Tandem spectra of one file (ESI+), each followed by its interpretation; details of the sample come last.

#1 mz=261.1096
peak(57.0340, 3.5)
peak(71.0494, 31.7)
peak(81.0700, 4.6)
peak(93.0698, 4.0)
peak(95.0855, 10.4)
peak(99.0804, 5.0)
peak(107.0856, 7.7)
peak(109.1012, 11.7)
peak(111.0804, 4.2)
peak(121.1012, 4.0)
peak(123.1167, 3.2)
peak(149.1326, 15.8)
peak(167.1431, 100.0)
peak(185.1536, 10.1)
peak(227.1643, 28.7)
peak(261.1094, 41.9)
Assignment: Ion formula C13H18NaO4+; adduct and structure open. This ion alone may not settle the call. Some main peaks are unassigned, so the spectrum may be mixed. Elutes at 3.0 min.

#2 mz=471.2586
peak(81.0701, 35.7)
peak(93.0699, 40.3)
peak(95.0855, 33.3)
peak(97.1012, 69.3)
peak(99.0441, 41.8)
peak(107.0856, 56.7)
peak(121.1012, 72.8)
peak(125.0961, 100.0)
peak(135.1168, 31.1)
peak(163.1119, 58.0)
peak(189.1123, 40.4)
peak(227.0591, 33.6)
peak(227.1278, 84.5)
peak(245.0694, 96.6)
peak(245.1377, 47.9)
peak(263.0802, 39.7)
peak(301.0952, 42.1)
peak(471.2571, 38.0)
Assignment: Ion formula probably C24H39O9+. Estimated probability 0.88. Elutes at 3.0 min.
Annotated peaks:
- 471.2571 = C24H39O9+ (precursor)
- 245.1377 = C12H21O5+
- 227.1278 = C12H19O4+
- 189.1123 = C9H17O4+
- 163.1119 = C11H15O+
- 135.1168 = C10H15+
- 107.0856 = C8H11+
- 99.0441 = C5H7O2+
- 97.1012 = C7H13+
- 95.0855 = C7H11+
- 93.0699 = C7H9+
- 81.0701 = C6H9+

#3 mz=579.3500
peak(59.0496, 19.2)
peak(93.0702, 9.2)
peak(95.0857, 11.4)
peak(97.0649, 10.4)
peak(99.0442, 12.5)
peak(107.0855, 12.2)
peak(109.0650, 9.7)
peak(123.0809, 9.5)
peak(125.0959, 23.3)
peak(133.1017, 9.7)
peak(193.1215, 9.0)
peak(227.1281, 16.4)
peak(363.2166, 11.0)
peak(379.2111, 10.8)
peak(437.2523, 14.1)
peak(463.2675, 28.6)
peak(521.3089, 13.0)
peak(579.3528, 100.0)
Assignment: Fragments with one fitting formula: 133.1017 C10H13+, 109.0650 C7H9O+, 107.0855 C8H11+, 99.0442 C5H7O2+, 97.0649 C6H9O+, 95.0857 C7H11+, 93.0702 C7H9+, 59.0496 C3H7O+. Elutes at 3.0 min.

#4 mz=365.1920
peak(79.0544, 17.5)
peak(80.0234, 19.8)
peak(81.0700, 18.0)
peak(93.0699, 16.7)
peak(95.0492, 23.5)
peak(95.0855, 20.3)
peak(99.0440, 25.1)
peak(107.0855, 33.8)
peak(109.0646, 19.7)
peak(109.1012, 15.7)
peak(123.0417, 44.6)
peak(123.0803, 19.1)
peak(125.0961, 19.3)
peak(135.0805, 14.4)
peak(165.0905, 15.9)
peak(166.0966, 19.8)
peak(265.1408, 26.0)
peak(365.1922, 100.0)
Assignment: C18H30NaO6+; most likely C18H30O6 as [M+Na]+. No structure assigned. A better scan would help confirm this. Estimated probability 0.91. Elutes at 3.0 min.
Annotated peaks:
- 365.1922 = C18H30NaO6+ (precursor)
- 265.1408 = C13H22NaO4+
- 165.0905 = C10H13O2+
- 135.0805 = C9H11O+
- 123.0417 = C5H8NaO2+
- 109.1012 = C8H13+
- 109.0646 = C7H9O+
- 107.0855 = C8H11+
- 99.0440 = C5H7O2+
- 95.0855 = C7H11+
- 95.0492 = C6H7O+
- 93.0699 = C7H9+
- 81.0700 = C6H9+
- 79.0544 = C6H7+

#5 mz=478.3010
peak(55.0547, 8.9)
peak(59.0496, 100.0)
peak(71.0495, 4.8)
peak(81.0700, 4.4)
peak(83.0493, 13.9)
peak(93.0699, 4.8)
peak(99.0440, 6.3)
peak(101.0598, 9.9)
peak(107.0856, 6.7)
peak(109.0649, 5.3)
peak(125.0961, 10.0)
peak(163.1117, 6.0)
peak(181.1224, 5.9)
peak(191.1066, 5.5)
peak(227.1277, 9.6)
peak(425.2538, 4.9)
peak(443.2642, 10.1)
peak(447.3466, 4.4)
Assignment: C23H44NO9+; most likely C23H40O9 as [M+NH4]+. No structure assigned. Estimated probability 0.87. Elutes at 3.0 min.
Annotated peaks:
- 443.2642 = C23H39O8+ (H2O + NH3 lost)
- 425.2538 = C23H37O7+ (2 H2O + NH3 lost)
- 227.1277 = C12H19O4+
- 191.1066 = C12H15O2+
- 181.1224 = C11H17O2+
- 163.1117 = C11H15O+
- 109.0649 = C7H9O+
- 107.0856 = C8H11+
- 101.0598 = C5H9O2+
- 99.0440 = C5H7O2+
- 93.0699 = C7H9+
- 83.0493 = C5H7O+
- 81.0700 = C6H9+
- 71.0495 = C4H7O+
- 59.0496 = C3H7O+
- 55.0547 = C4H7+

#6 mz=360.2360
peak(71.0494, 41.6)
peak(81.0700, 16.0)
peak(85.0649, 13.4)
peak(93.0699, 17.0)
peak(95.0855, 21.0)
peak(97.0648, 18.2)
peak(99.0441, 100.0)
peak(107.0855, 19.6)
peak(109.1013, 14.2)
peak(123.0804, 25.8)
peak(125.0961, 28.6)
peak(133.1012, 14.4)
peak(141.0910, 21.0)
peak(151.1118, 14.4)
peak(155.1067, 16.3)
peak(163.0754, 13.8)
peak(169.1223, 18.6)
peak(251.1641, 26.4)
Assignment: C18H34NO6+; most likely C18H30O6 as [M+NH4]+. No structure assigned. A better scan would help confirm this. Estimated probability 0.82. Elutes at 3.0 min.
Annotated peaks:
- 251.1641 = C15H23O3+
- 169.1223 = C10H17O2+
- 163.0754 = C10H11O2+
- 155.1067 = C9H15O2+
- 151.1118 = C10H15O+
- 141.0910 = C8H13O2+
- 133.1012 = C10H13+
- 109.1013 = C8H13+
- 107.0855 = C8H11+
- 99.0441 = C5H7O2+
- 97.0648 = C6H9O+
- 95.0855 = C7H11+
- 93.0699 = C7H9+
- 85.0649 = C5H9O+
- 81.0700 = C6H9+
- 71.0494 = C4H7O+

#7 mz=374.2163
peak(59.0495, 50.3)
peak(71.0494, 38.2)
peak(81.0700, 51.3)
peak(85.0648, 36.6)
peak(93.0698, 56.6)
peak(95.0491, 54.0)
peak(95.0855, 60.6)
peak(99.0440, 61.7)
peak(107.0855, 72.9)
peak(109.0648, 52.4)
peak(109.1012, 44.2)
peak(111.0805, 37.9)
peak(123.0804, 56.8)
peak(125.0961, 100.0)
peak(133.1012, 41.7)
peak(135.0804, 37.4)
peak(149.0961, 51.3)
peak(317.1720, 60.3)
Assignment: Ion formula probably C18H32NO7+. A better scan would help confirm this. Estimated probability 0.62. Elutes at 3.0 min.
Annotated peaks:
- 149.0961 = C10H13O+
- 135.0804 = C9H11O+
- 133.1012 = C10H13+
- 111.0805 = C7H11O+
- 109.1012 = C8H13+
- 109.0648 = C7H9O+
- 107.0855 = C8H11+
- 99.0440 = C5H7O2+
- 95.0855 = C7H11+
- 95.0491 = C6H7O+
- 93.0698 = C7H9+
- 85.0648 = C5H9O+
- 81.0700 = C6H9+
- 71.0494 = C4H7O+
- 59.0495 = C3H7O+

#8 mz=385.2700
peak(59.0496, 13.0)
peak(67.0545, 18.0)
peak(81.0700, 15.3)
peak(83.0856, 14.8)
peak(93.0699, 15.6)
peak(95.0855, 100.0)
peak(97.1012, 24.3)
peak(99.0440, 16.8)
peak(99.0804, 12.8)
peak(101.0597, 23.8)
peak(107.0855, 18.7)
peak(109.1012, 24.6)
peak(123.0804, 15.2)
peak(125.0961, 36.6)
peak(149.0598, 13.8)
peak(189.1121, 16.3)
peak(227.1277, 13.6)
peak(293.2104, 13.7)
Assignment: Ion formula probably C20H37N2O5+. This ion alone may not settle the call. Estimated probability 0.89. Elutes at 3.0 min.
Annotated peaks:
- 293.2104 = C18H29O3+ (C2H8N2O2 lost)
- 227.1277 = C12H19O4+
- 189.1121 = C9H17O4+
- 149.0598 = C9H9O2+
- 109.1012 = C8H13+
- 107.0855 = C8H11+
- 101.0597 = C5H9O2+
- 99.0804 = C6H11O+
- 99.0440 = C5H7O2+
- 97.1012 = C7H13+
- 95.0855 = C7H11+
- 93.0699 = C7H9+
- 83.0856 = C6H11+
- 81.0700 = C6H9+
- 67.0545 = C5H7+
- 59.0496 = C3H7O+

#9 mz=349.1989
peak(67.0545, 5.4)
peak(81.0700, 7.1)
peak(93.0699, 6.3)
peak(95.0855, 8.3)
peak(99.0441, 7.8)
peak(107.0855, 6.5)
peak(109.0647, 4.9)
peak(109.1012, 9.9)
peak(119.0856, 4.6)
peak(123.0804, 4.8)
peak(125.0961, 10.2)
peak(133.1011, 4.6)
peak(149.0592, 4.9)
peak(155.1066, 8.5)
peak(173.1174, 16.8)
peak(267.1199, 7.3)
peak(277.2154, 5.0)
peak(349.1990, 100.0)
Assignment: Ion formula probably C18H30NaO5+. Estimated probability 0.67. Elutes at 3.0 min.
Annotated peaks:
- 349.1990 = C18H30NaO5+ (precursor)
- 267.1199 = C12H20NaO5+ (C6H10 lost)
- 173.1174 = C9H17O3+
- 155.1066 = C9H15O2+
- 149.0592 = C9H9O2+
- 133.1011 = C10H13+
- 119.0856 = C9H11+
- 109.1012 = C8H13+
- 109.0647 = C7H9O+
- 107.0855 = C8H11+
- 99.0441 = C5H7O2+
- 95.0855 = C7H11+
- 93.0699 = C7H9+
- 81.0700 = C6H9+
- 67.0545 = C5H7+

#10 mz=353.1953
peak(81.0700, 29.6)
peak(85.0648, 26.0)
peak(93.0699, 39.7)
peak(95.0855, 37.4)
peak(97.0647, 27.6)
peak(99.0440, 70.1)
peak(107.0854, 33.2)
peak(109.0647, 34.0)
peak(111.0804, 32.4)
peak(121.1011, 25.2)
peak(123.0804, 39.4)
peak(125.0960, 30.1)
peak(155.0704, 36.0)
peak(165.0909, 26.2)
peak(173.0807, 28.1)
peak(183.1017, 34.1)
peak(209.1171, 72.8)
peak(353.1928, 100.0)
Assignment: Formula candidates: C19H29O6+ (score 0.82, explains 100%). Assuming C19H29O6+: peaks explained: 209.1171 C12H17O3+, 183.1017 C10H15O3+, 173.0807 C8H13O4+, 165.0909 C10H13O2+, 155.0704 C8H11O3+, 111.0804 C7H11O+, 109.0647 C7H9O+, 107.0854 C8H11+, 99.0440 C5H7O2+, 97.0647 C6H9O+, 95.0855 C7H11+, 93.0699 C7H9+, 85.0648 C5H9O+, 81.0700 C6H9+. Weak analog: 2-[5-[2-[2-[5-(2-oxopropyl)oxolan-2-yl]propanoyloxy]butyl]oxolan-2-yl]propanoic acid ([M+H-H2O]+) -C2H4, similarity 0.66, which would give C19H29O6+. Elutes at 3.0 min.

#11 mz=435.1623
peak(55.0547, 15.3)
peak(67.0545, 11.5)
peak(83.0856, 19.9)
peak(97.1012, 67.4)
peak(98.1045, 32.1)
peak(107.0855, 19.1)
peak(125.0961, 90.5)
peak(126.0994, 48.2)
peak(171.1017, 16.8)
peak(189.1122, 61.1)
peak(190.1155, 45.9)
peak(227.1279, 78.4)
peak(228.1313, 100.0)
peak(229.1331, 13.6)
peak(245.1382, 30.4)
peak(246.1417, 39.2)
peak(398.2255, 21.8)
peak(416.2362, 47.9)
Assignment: Fragments with one fitting formula: 107.0855 C8H11+, 97.1012 C7H13+, 83.0856 C6H11+, 67.0545 C5H7+, 55.0547 C4H7+. Elutes at 3.0 min.

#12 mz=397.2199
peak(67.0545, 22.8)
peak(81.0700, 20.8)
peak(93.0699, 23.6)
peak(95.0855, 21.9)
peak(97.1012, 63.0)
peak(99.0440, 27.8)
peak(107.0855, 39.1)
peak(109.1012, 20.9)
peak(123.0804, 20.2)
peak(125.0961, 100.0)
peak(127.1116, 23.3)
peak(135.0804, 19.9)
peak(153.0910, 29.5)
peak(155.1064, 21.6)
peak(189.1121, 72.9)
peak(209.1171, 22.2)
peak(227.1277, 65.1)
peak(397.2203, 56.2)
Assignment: Ion formula probably C19H34NaO7+. This ion alone may not settle the call. Estimated probability 0.71. Elutes at 3.0 min.
Annotated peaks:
- 397.2203 = C19H34NaO7+ (precursor)
- 227.1277 = C12H19O4+
- 209.1171 = C12H17O3+
- 189.1121 = C9H17O4+
- 155.1064 = C9H15O2+
- 153.0910 = C9H13O2+
- 135.0804 = C9H11O+
- 127.1116 = C8H15O+
- 109.1012 = C8H13+
- 107.0855 = C8H11+
- 99.0440 = C5H7O2+
- 97.1012 = C7H13+
- 95.0855 = C7H11+
- 93.0699 = C7H9+
- 81.0700 = C6H9+
- 67.0545 = C5H7+

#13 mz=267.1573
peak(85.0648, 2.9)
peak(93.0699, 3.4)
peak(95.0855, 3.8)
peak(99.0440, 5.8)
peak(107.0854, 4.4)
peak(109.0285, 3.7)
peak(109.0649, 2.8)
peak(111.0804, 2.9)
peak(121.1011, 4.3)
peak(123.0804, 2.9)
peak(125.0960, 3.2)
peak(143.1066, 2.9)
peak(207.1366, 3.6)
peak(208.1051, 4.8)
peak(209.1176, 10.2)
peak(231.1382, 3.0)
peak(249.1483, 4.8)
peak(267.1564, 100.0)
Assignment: Losses from the precursor: C2H4O2 to 207.1366. Formula candidates: C15H23O4+ (score 0.78, explains 89%). Assuming C15H23O4+: assigned ions: 249.1483 C15H21O3+, 231.1382 C15H19O2+, 209.1176 C12H17O3+, 143.1066 C8H15O2+, 111.0804 C7H11O+, 109.0649 C7H9O+, 109.0285 C6H5O2+, 107.0854 C8H11+, 99.0440 C5H7O2+, 95.0855 C7H11+, 93.0699 C7H9+, 85.0648 C5H9O+. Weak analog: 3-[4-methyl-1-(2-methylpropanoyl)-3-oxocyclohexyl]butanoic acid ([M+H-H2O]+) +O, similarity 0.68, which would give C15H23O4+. Elutes at 3.0 min.

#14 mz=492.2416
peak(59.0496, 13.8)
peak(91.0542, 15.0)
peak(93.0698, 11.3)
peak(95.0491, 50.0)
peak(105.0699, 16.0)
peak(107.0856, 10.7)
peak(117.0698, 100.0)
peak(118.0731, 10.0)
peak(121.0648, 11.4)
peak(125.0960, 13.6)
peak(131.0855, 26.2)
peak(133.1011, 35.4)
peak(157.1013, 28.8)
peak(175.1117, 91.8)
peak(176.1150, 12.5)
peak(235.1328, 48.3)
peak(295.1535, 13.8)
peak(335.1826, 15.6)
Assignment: C22H38NO11+; most likely C22H34O11 as [M+NH4]+. No structure assigned. Estimated probability 0.87. Elutes at 3.0 min.
Annotated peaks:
- 295.1535 = C16H23O5+
- 235.1328 = C14H19O3+
- 175.1117 = C12H15O+
- 157.1013 = C12H13+
- 133.1011 = C10H13+
- 131.0855 = C10H11+
- 121.0648 = C8H9O+
- 117.0698 = C9H9+
- 107.0856 = C8H11+
- 105.0699 = C8H9+
- 95.0491 = C6H7O+
- 93.0698 = C7H9+
- 91.0542 = C7H7+
- 59.0496 = C3H7O+

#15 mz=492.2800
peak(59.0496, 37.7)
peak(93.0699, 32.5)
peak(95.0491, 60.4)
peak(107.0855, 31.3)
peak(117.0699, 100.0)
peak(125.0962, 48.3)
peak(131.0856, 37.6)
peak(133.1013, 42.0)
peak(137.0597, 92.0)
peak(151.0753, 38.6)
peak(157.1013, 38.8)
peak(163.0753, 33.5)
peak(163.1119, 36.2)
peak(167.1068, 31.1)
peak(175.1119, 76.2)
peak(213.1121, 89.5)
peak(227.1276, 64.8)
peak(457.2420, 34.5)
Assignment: Ion formula probably C23H42NO10+. Estimated probability 0.81. Elutes at 3.0 min.
Annotated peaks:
- 457.2420 = C23H37O9+ (H2O + NH3 lost)
- 227.1276 = C12H19O4+
- 213.1121 = C11H17O4+
- 175.1119 = C12H15O+
- 167.1068 = C10H15O2+
- 163.1119 = C11H15O+
- 163.0753 = C10H11O2+
- 157.1013 = C12H13+
- 151.0753 = C9H11O2+
- 137.0597 = C8H9O2+
- 133.1013 = C10H13+
- 131.0856 = C10H11+
- 117.0699 = C9H9+
- 107.0855 = C8H11+
- 95.0491 = C6H7O+
- 93.0699 = C7H9+
- 59.0496 = C3H7O+

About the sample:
Organism or sample type: Homo sapiens
Mass spectrometer: Q Exactive
Study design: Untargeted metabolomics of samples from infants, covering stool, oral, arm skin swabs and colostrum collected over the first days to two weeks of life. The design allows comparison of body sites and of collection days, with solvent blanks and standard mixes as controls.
Time: day 6
Material: oral cavity swab
Extract: ethanol-water (9:1)
Method: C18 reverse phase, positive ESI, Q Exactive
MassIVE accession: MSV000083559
